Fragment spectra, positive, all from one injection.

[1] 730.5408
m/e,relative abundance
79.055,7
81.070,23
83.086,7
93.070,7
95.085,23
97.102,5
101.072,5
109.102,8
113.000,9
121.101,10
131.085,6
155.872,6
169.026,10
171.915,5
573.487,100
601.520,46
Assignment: Best ion formula, uncertain: C40H77NO8P+. Elutes at 7.1 min.
Peak assignments: m/z 601.520 C39H69O4+ loss of CH8NO4P; m/z 573.487 C37H65O4+ loss of C3H12NO4P; m/z 169.026 C4H10O5P+; m/z 131.085 C10H11+; m/z 121.101 C9H13+; m/z 113.000 CH6O4P+; m/z 109.102 C8H13+; m/z 97.102 C7H13+; m/z 95.085 C7H11+; m/z 93.070 C7H9+; m/z 83.086 C6H11+; m/z 81.070 C6H9+; m/z 79.055 C6H7+

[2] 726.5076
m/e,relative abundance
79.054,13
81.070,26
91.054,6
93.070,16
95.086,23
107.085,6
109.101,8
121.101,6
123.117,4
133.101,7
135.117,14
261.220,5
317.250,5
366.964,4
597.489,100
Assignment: [M+NH4]+ of C40H69O8P; a weak lead is CCC=CCC=CCC=CCCCCCCCC(=O)OC(COC(=O)CCCCCCCC=CCC=CCCCCC)COP(=O)(O)OC or something close to it. Class: Glycerophospholipids. Elutes at 7.2 min.
Peak assignments: m/z 597.489 C39H65O4+ loss of CH8NO4P; m/z 135.117 C10H15+; m/z 133.101 C10H13+; m/z 123.117 C9H15+; m/z 121.101 C9H13+; m/z 109.101 C8H13+; m/z 107.085 C8H11+; m/z 95.086 C7H11+; m/z 93.070 C7H9+; m/z 91.054 C7H7+; m/z 81.070 C6H9+; m/z 79.054 C6H7+
Candidates for C40H69O8P [M+NH4]+, with the chance of each: 64% CCC=CCC=CCC=CCCCCCCCC(=O)OC(COC(=O)CCCCCCCC=CCC=CCCCCC)COP(=O)(O)OC; 4% CCC=CCC=CCC=CCCCCCCCCCC(=O)OC(COC(=O)CCCCCCCC=CCC=CCCC)COP(=O)(O)OC; 32% none of these

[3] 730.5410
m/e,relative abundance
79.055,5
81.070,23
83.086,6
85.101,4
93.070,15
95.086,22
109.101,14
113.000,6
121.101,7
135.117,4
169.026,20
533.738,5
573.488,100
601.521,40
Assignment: Best ion formula, uncertain: C40H77NO8P+. Elutes at 7.0 min.
Peak assignments: m/z 601.521 C39H69O4+ loss of CH8NO4P; m/z 573.488 C37H65O4+ loss of C3H12NO4P; m/z 169.026 C4H10O5P+; m/z 135.117 C10H15+; m/z 121.101 C9H13+; m/z 113.000 CH6O4P+; m/z 109.101 C8H13+; m/z 95.086 C7H11+; m/z 93.070 C7H9+; m/z 85.101 C6H13+; m/z 83.086 C6H11+; m/z 81.070 C6H9+; m/z 79.055 C6H7+

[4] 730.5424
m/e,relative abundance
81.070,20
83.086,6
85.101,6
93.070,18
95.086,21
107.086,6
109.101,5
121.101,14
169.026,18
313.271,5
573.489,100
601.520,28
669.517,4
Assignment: Best ion formula, uncertain: C40H77NO8P+. Elutes at 7.2 min.
Peak assignments: m/z 601.520 C39H69O4+ loss of CH8NO4P; m/z 573.489 C37H65O4+ loss of C3H12NO4P; m/z 169.026 C4H10O5P+; m/z 121.101 C9H13+; m/z 109.101 C8H13+; m/z 107.086 C8H11+; m/z 95.086 C7H11+; m/z 93.070 C7H9+; m/z 85.101 C6H13+; m/z 83.086 C6H11+; m/z 81.070 C6H9+

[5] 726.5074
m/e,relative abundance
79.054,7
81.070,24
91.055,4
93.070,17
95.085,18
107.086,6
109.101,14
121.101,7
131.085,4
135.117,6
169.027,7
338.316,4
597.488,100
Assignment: [M+NH4]+ of C40H69O8P; a weak lead is CCC=CCC=CCC=CCCCCCCCC(=O)OC(COC(=O)CCCCCCCC=CCC=CCCCCC)COP(=O)(O)OC or something close to it. Class: Glycerophospholipids. Elutes at 7.1 min.
Peak assignments: m/z 597.488 C39H65O4+ loss of CH8NO4P; m/z 169.027 C4H10O5P+; m/z 135.117 C10H15+; m/z 131.085 C10H11+; m/z 121.101 C9H13+; m/z 109.101 C8H13+; m/z 107.086 C8H11+; m/z 95.085 C7H11+; m/z 93.070 C7H9+; m/z 91.055 C7H7+; m/z 81.070 C6H9+; m/z 79.054 C6H7+
Candidates for C40H69O8P [M+NH4]+, with the chance of each: 64% CCC=CCC=CCC=CCCCCCCCC(=O)OC(COC(=O)CCCCCCCC=CCC=CCCCCC)COP(=O)(O)OC; 4% CCC=CCC=CCC=CCCCCCCCCCC(=O)OC(COC(=O)CCCCCCCC=CCC=CCCC)COP(=O)(O)OC; 32% none of these

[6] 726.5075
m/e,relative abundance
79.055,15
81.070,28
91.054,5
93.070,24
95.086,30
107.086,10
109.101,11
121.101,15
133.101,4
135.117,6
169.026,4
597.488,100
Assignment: [M+NH4]+ of C40H69O8P; a weak lead is CCC=CCC=CCC=CCCCCCCCC(=O)OC(COC(=O)CCCCCCCC=CCC=CCCCCC)COP(=O)(O)OC or something close to it. Class: Glycerophospholipids. Elutes at 7.0 min.
Peak assignments: m/z 169.026 C4H10O5P+; m/z 135.117 C10H15+; m/z 133.101 C10H13+; m/z 121.101 C9H13+; m/z 109.101 C8H13+; m/z 107.086 C8H11+; m/z 95.086 C7H11+; m/z 93.070 C7H9+; m/z 91.054 C7H7+; m/z 81.070 C6H9+; m/z 79.055 C6H7+
Candidates for C40H69O8P [M+NH4]+, with the chance of each: 66% CCC=CCC=CCC=CCCCCCCCC(=O)OC(COC(=O)CCCCCCCC=CCC=CCCCCC)COP(=O)(O)OC; 4% CCC=CCC=CCC=CCCCCCCCCCC(=O)OC(COC(=O)CCCCCCCC=CCC=CCCC)COP(=O)(O)OC; 30% none of these

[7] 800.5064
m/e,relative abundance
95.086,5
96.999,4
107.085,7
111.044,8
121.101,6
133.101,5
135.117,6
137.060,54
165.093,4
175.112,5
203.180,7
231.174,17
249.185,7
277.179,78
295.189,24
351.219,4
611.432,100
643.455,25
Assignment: By mass alone: 135.117 C10H15+, 121.101 C9H13+, 111.044 C6H7O2+, 107.085 C8H11+. Elutes at 6.9 min.

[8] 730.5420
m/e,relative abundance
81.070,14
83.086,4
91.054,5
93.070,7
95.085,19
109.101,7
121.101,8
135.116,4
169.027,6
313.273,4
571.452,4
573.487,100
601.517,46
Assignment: Best ion formula, uncertain: C40H77NO8P+. A better scan would help confirm this. Elutes at 7.2 min.
Peak assignments: m/z 601.517 C39H69O4+ loss of CH8NO4P; m/z 573.487 C37H65O4+ loss of C3H12NO4P; m/z 313.273 C19H37O3+; m/z 169.027 C4H10O5P+; m/z 135.116 C10H15+; m/z 121.101 C9H13+; m/z 109.101 C8H13+; m/z 95.085 C7H11+; m/z 93.070 C7H9+; m/z 91.054 C7H7+; m/z 83.086 C6H11+; m/z 81.070 C6H9+

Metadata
Sample origin: Cucumis melo
Mass spectrometer: Q Exactive
Run details: treatment: Pseudomonas 3610; material: leaf 3
Dataset: bacterized plants
Tags: Bacterized plants
MassIVE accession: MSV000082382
